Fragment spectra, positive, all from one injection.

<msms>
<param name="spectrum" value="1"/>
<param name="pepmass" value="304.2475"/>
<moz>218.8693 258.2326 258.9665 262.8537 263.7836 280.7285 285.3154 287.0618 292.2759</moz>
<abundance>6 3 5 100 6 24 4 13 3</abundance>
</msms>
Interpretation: Best ion formula, uncertain: C16H34NO4+. A better scan would help confirm this. Much of the strong signal is not assigned to this ion. Retention time: 547 s. Energy setting: 35.

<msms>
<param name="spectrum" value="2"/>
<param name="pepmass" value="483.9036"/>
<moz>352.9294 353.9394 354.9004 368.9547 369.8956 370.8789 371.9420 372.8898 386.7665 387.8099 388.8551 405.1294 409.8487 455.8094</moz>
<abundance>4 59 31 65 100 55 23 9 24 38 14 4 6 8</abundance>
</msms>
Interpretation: Reads as inorganic or metal-containing ion. Retention time: 586 s. Energy setting: 35.

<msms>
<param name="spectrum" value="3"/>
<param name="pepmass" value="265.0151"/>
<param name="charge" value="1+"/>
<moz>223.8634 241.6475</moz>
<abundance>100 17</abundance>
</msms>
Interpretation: Reads as inorganic or metal-containing ion. A better scan would help confirm this. Retention time: 591 s. Energy setting: 35.

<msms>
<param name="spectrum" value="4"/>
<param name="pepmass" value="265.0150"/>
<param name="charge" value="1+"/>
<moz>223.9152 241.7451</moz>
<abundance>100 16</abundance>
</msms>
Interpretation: Reads as inorganic or metal-containing ion. Retention time: 557 s. Energy setting: 35.

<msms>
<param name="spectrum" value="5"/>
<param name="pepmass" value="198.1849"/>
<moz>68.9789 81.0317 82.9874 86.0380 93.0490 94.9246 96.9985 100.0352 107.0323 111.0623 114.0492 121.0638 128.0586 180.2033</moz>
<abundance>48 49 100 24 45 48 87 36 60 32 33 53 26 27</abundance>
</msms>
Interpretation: Best ion formula, uncertain: C12H24NO+. Much of the strong signal is not assigned to this ion. Retention time: 504 s. Energy setting: 35.

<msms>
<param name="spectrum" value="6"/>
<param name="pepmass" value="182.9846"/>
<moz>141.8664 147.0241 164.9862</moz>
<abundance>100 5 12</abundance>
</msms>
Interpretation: Reads as inorganic or metal-containing ion. The spectrum may be mixed. Retention time: 542 s. Energy setting: 35.

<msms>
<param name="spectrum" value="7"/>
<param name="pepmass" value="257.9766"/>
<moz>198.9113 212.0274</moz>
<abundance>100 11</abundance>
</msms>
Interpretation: Reads as inorganic or metal-containing ion. Retention time: 559 s. Energy setting: 35.

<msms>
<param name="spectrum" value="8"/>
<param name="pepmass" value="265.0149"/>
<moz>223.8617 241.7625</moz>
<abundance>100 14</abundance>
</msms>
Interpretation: Reads as inorganic or metal-containing ion. A better scan would help confirm this. Retention time: 556 s. Energy setting: 35.

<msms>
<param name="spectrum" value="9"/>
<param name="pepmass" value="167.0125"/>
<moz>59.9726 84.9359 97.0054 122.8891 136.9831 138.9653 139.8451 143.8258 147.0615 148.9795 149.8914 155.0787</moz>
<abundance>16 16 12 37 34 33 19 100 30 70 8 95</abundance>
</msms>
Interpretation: Reads as inorganic or metal-containing ion. Retention time: 561 s. Energy setting: 35.

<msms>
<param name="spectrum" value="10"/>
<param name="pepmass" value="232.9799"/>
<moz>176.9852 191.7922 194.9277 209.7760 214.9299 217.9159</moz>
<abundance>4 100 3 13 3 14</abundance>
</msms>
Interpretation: Reads as inorganic or metal-containing ion. A better scan would help confirm this. Retention time: 543 s. Energy setting: 35.

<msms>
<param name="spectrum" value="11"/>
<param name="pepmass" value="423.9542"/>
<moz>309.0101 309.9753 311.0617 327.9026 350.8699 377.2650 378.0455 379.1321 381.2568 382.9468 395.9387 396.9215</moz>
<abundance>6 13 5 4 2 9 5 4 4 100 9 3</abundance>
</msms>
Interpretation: Reads as inorganic or metal-containing ion. A better scan would help confirm this. Retention time: 575 s. Energy setting: 35.

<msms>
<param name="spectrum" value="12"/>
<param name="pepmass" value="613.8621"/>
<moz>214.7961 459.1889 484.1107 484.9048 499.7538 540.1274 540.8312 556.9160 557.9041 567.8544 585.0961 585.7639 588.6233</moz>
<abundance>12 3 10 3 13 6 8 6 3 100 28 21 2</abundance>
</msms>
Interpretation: Reads as inorganic or metal-containing ion. The spectrum may be mixed. Retention time: 582 s. Energy setting: 35.

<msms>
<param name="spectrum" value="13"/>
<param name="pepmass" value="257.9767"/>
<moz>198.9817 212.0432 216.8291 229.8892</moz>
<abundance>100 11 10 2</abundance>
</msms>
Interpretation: Reads as inorganic or metal-containing ion. A better scan would help confirm this. Retention time: 594 s. Energy setting: 35.

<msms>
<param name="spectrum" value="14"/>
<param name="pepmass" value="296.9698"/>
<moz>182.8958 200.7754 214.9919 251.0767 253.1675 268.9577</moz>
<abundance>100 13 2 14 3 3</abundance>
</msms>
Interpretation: Reads as inorganic or metal-containing ion. Retention time: 602 s. Energy setting: 35.

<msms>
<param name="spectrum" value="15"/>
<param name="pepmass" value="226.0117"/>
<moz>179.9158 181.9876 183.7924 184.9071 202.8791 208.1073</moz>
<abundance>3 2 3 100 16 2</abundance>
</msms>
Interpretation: Reads as inorganic or metal-containing ion. The spectrum may be mixed. Retention time: 615 s. Energy setting: 35.

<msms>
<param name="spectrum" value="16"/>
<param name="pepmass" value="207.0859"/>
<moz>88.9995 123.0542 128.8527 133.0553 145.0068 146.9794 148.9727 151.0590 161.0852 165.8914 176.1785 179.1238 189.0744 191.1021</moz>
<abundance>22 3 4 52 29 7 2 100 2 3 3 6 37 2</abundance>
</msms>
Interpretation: The ion is C8H15O6+. A better scan would help confirm this. The spectrum may be mixed. Retention time: 518 s. Energy setting: 35.

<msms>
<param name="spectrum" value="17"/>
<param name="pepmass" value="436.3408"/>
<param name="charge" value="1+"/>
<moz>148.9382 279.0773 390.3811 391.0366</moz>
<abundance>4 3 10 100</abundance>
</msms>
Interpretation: Best ion formula, uncertain: C26H46NO4+. A better scan would help confirm this. Much of the strong signal is not assigned to this ion. Retention time: 502 s. Energy setting: 35.

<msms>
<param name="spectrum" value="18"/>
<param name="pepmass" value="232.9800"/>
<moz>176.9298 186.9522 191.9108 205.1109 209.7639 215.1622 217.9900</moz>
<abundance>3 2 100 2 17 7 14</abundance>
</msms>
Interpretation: Reads as inorganic or metal-containing ion. A better scan would help confirm this. Retention time: 507 s. Energy setting: 35.

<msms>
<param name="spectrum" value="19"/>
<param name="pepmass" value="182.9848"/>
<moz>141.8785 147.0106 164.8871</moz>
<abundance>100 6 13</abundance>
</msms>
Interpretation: Reads as inorganic or metal-containing ion. The spectrum may be mixed. Retention time: 507 s. Energy setting: 35.

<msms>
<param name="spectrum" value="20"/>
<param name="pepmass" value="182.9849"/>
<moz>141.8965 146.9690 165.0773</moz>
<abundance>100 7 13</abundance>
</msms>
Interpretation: Reads as inorganic or metal-containing ion. The spectrum may be mixed. Retention time: 467 s. Energy setting: 35.

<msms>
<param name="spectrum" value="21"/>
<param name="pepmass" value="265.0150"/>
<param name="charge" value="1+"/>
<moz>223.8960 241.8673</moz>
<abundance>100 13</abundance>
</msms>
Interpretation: Reads as inorganic or metal-containing ion. A better scan would help confirm this. Retention time: 559 s. Energy setting: 35.

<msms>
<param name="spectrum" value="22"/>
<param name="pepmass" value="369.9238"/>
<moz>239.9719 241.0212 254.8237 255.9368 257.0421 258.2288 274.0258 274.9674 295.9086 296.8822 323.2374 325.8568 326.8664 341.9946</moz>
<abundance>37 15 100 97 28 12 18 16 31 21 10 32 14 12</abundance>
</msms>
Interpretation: Reads as inorganic or metal-containing ion. Retention time: 601 s. Energy setting: 35.

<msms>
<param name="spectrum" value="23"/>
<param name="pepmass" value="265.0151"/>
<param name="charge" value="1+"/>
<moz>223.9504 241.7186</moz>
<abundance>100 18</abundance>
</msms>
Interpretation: Reads as inorganic or metal-containing ion. A better scan would help confirm this. Retention time: 593 s. Energy setting: 35.

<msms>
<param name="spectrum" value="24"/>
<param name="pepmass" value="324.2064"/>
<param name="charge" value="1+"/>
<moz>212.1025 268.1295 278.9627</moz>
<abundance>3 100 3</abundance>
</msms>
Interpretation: Best ion formula, uncertain: C20H26N3O+. A better scan would help confirm this. Much of the strong signal is not assigned to this ion. Retention time: 525 s. Energy setting: 35.

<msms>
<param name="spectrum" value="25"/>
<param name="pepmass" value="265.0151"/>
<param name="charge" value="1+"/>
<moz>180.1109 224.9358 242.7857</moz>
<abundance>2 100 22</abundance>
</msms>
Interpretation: Reads as inorganic or metal-containing ion. Retention time: 603 s. Energy setting: 35.

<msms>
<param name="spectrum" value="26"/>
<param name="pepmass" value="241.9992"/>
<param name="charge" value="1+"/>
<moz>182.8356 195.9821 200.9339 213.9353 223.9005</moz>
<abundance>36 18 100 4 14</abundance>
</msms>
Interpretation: Reads as inorganic or metal-containing ion. Retention time: 595 s. Energy setting: 35.

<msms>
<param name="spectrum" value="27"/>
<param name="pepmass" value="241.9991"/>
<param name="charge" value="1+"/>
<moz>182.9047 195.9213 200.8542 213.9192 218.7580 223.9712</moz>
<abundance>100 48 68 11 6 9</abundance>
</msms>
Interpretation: Reads as inorganic or metal-containing ion. Retention time: 559 s. Energy setting: 35.

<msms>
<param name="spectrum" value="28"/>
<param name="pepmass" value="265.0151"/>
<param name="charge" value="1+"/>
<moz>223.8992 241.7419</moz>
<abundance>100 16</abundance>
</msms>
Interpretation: Reads as inorganic or metal-containing ion. Retention time: 590 s. Energy setting: 35.

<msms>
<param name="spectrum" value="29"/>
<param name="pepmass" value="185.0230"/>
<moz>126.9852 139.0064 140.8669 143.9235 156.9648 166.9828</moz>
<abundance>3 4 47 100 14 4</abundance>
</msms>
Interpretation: Reads as inorganic or metal-containing ion. Retention time: 578 s. Energy setting: 35.

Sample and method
Listed for the study as a whole: Petroselinum crispum, blank sample
Mass spectrometer: LTQ-FT (Thermo Fisher Scientific)
Run details: treatment: greenhouse grown, 34S labeled; tissue: shoot; cultivar: Paramount; organism: Petroselinum crispum
Data set: LC-MS analysis of parsley
